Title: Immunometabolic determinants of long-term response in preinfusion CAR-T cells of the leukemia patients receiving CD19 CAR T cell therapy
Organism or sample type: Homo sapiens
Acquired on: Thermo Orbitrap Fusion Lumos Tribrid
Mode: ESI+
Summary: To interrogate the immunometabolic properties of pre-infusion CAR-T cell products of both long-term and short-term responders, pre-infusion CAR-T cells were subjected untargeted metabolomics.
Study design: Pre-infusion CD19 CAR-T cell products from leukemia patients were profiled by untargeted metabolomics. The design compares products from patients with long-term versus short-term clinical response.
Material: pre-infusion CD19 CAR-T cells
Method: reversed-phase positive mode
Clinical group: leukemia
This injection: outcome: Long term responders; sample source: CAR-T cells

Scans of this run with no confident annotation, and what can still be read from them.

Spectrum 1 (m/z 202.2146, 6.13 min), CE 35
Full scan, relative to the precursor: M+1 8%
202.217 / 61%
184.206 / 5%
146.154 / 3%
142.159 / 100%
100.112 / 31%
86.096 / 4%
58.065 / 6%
Fragments with one fitting formula: 142.159 C9H20N+, 100.112 C6H14N+, 58.065 C3H8N+.

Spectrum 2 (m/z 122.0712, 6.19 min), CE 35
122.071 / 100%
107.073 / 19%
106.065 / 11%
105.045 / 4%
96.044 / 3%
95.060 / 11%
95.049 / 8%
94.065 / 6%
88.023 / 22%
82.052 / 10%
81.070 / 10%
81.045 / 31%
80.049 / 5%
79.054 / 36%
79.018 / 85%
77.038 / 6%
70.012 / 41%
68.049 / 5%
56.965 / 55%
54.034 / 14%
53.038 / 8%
The ion is C6H8N3+. A better scan would help confirm this. The spectrum may be mixed.

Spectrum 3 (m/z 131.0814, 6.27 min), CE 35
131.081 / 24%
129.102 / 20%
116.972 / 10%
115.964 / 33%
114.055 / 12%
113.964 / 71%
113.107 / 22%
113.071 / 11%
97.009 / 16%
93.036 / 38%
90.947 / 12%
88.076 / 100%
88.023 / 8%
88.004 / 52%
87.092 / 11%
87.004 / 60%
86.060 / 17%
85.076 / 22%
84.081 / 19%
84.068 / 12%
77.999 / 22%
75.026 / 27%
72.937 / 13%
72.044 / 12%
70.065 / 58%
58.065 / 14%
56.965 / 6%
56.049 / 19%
Likely formula C5H10N2O2 ([M+H]+, ion C5H11N2O2+). The spectrum may be mixed.

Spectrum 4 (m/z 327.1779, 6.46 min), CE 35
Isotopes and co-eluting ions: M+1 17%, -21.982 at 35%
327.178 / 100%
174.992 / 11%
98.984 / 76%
Tentative formulas, best first: C15H28NaO6+ 0.31.

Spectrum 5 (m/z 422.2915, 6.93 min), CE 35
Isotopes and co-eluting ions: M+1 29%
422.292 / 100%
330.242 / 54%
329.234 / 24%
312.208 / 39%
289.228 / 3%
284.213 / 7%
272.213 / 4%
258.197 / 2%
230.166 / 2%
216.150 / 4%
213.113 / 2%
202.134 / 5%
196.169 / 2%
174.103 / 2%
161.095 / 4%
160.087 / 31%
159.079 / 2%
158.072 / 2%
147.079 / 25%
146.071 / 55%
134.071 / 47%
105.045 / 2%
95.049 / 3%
Tentative composition C25H36N5O+. (p = 0.69).
Peak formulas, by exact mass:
  m/z 422.292 C25H36N5O+ (precursor)
  m/z 330.242 C19H30N4O+•
  m/z 329.234 C19H29N4O+ (C6H7N lost)
  m/z 312.208 C19H26N3O+
  m/z 289.228 C18H29N2O+
  m/z 284.213 C18H26N3+
  m/z 216.150 C13H18N3+
  m/z 202.134 C12H16N3+
  m/z 174.103 C10H12N3+
  m/z 160.087 C9H10N3+
  m/z 147.079 C8H9N3+•
  m/z 146.071 C8H8N3+
  m/z 134.071 C7H8N3+
  m/z 95.049 C6H7O+

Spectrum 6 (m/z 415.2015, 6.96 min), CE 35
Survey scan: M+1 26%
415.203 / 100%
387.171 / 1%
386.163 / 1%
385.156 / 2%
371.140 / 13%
The ion is C26H27N2O3+.

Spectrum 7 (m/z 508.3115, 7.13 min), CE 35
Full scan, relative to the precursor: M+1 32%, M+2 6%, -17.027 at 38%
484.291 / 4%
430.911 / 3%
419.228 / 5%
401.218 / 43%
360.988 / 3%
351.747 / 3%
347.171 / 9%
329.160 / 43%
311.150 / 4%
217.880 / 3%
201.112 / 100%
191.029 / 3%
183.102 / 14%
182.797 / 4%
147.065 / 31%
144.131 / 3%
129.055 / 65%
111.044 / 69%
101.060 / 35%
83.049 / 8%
[M+NH4]+ of C24H42O10, probably O=C(CCCCC(=O)OCCCCOC(=O)CCCCC(=O)OCCCCO)OCCCCO. (p = 0.77).
Peak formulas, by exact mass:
  m/z 419.228 C20H35O9+ from *OC(=O)CCCCC(=O)OCCCCOC(=O)CCCCC(=O)OCCCCO
  m/z 201.112 C10H17O4+ from *C(=O)CCCCC(=O)OCCCCO
  m/z 183.102 C10H15O3+
  m/z 147.065 C6H11O4+
  m/z 129.055 C6H9O3+
  m/z 111.044 C6H7O2+
  m/z 101.060 C5H9O2+
  m/z 83.049 C5H7O+
Ranked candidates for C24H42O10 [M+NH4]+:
  O=C(CCCCC(=O)OCCCCOC(=O)CCCCC(=O)OCCCCO)OCCCCO: 0.77
  other: 0.23

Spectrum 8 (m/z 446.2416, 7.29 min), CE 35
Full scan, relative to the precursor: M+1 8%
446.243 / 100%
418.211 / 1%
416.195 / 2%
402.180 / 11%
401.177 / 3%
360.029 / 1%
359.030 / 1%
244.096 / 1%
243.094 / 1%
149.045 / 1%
Tentative formulas, best first: C20H37N3O6P+ 0.42.

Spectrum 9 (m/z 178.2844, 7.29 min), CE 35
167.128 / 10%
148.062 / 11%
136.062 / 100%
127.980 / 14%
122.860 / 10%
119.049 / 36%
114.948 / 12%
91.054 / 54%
No confident match or formula.

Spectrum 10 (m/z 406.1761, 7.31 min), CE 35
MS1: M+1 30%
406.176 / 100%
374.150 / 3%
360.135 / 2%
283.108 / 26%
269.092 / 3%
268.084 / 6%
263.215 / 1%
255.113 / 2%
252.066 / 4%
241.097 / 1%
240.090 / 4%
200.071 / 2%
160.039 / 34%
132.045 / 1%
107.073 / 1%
Likely formula C23H23N3O4 ([M+H]+, ion C23H24N3O4+). (p = 0.87).
Peak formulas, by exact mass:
  m/z 406.176 C23H24N3O4+ (precursor)
  m/z 374.150 C22H20N3O3+ (CH4O lost)
  m/z 360.135 C21H18N3O3+ (C2H6O lost)
  m/z 283.108 C16H15N2O3+
  m/z 269.092 C15H13N2O3+
  m/z 268.084 C15H12N2O3+•
  m/z 255.113 C15H15N2O2+
  m/z 252.066 C15H10NO3+
  m/z 240.090 C14H12N2O2+•
  m/z 200.071 C12H10NO2+
  m/z 160.039 C9H6NO2+
  m/z 132.045 C8H6NO+

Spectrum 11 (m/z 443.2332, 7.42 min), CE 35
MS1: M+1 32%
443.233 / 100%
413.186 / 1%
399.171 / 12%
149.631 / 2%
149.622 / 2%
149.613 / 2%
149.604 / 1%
The ion is C28H31N2O3+. (p = 1.00).
Peak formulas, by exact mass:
  m/z 443.233 C28H31N2O3+ (precursor)
  m/z 413.186 C26H25N2O3+ (C2H6 lost)
  m/z 399.171 C25H23N2O3+ (C3H8 lost)

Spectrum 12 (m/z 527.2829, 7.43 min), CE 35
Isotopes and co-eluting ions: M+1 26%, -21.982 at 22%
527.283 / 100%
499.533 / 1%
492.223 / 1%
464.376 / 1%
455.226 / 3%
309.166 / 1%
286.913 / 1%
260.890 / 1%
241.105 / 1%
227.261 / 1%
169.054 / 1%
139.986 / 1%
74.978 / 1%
The ion is C25H44NaO10+. This ion alone may not settle the call.

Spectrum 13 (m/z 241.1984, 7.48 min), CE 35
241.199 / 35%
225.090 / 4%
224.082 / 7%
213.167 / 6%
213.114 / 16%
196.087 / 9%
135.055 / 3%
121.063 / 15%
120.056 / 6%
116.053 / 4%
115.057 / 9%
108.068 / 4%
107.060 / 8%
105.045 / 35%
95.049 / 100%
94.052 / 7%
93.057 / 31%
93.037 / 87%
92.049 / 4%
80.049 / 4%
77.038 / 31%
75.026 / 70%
No confident match or formula. The spectrum may be mixed.

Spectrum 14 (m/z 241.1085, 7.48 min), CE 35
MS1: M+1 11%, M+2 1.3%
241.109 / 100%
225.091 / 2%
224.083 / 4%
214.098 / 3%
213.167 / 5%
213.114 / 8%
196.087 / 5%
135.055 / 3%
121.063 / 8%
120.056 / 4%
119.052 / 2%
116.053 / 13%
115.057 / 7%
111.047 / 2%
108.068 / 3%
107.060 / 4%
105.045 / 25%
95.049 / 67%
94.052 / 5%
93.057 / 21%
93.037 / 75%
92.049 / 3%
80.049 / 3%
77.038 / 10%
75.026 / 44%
Precursor loses CO to 213.114. Fragments with one fitting formula: 120.056 C6H6N3+, 107.060 C6H7N2+, 105.045 C6H5N2+, 95.049 C6H7O+, 77.038 C6H5+.

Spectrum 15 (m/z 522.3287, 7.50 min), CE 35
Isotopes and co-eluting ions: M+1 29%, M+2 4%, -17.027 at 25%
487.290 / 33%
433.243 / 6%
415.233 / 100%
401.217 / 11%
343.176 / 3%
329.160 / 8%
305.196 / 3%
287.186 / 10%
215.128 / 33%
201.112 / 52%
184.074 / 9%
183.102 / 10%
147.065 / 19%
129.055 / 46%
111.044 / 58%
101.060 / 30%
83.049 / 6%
Likely formula C25H44O10 ([M+NH4]+, ion C25H48NO10+). (p = 0.95).
Peak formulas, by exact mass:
  m/z 487.290 C25H43O9+ (H2O + NH3 lost)
  m/z 433.243 C21H37O9+ (C4H11NO lost)
  m/z 287.186 C15H27O5+
  m/z 215.128 C11H19O4+
  m/z 201.112 C10H17O4+
  m/z 183.102 C10H15O3+
  m/z 147.065 C6H11O4+
  m/z 129.055 C6H9O3+
  m/z 111.044 C6H7O2+
  m/z 101.060 C5H9O2+
  m/z 83.049 C5H7O+

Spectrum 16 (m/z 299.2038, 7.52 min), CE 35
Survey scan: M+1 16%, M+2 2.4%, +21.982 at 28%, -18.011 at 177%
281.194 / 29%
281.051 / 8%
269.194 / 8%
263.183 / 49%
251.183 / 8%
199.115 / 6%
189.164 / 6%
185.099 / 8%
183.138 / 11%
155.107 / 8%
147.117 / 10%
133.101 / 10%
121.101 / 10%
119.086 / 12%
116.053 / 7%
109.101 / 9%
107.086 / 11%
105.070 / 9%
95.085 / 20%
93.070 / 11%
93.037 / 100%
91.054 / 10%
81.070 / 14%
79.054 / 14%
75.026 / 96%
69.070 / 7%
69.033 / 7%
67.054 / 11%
Tentative composition C17H31O2S+. (p = 0.51).
Peak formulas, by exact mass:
  m/z 281.194 C17H29OS+ (H2O lost)
  m/z 269.194 C16H29OS+ (CH2O lost)
  m/z 263.183 C17H27S+ (2 H2O lost)
  m/z 251.183 C16H27S+ (CH4O2 lost)
  m/z 199.115 C11H19OS+
  m/z 189.164 C14H21+
  m/z 185.099 C10H17OS+
  m/z 183.138 C11H19O2+
  m/z 155.107 C9H15O2+
  m/z 147.117 C11H15+
  m/z 133.101 C10H13+
  m/z 121.101 C9H13+
  m/z 119.086 C9H11+
  m/z 109.101 C8H13+
  m/z 107.086 C8H11+
  m/z 105.070 C8H9+
  m/z 95.085 C7H11+
  m/z 93.070 C7H9+
  m/z 93.037 C3H9OS+
  m/z 91.054 C7H7+
  m/z 81.070 C6H9+
  m/z 79.054 C6H7+
  m/z 75.026 C3H7S+
  m/z 69.070 C5H9+
  m/z 69.033 C4H5O+
  m/z 67.054 C5H7+

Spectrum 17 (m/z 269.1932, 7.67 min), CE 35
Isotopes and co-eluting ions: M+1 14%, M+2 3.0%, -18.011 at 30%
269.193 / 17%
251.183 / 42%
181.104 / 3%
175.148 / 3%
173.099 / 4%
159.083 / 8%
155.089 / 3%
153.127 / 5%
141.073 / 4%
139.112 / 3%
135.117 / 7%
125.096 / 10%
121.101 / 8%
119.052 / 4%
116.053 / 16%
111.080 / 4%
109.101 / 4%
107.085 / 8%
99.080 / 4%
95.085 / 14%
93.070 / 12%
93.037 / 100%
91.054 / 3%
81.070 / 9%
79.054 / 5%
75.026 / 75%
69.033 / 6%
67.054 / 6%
Precursor loses H2O to 251.183. Tentative formulas, best first: C16H29OS+ 0.89. Under C16H29OS+: fragments: 251.183 C16H27S+, 159.083 C8H15OS+, 153.127 C10H17O+, 141.073 C8H13S+, 135.117 C10H15+, 125.096 C8H13O+, 121.101 C9H13+, 119.052 C5H11OS+, 111.080 C7H11O+, 109.101 C8H13+, 107.085 C8H11+, 95.085 C7H11+, 93.070 C7H9+, 93.037 C3H9OS+, 81.070 C6H9+, 79.054 C6H7+, 75.026 C3H7S+, 69.033 C4H5O+, 67.054 C5H7+.

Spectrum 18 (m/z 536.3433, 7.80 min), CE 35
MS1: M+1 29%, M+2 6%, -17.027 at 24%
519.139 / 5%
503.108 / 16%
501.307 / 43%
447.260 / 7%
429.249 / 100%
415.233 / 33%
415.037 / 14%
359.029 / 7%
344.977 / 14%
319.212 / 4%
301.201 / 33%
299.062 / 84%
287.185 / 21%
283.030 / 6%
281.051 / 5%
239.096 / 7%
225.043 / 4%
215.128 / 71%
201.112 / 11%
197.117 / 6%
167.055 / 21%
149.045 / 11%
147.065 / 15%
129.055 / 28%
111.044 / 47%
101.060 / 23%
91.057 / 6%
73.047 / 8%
Precursor loses H2O + NH3 to 501.307. Fragments with one fitting formula: 149.045 C5H9O5+, 147.065 C6H11O4+, 129.055 C6H9O3+, 111.044 C6H7O2+, 101.060 C5H9O2+.

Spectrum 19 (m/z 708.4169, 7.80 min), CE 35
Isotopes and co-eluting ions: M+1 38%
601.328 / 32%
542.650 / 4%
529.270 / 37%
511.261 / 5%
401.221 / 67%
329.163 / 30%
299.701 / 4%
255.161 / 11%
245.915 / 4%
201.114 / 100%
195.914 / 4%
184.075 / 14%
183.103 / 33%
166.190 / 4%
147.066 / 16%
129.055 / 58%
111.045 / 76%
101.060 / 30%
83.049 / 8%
Fragments with one fitting formula: 147.066 C7H7N4+, 83.049 C5H7O+.
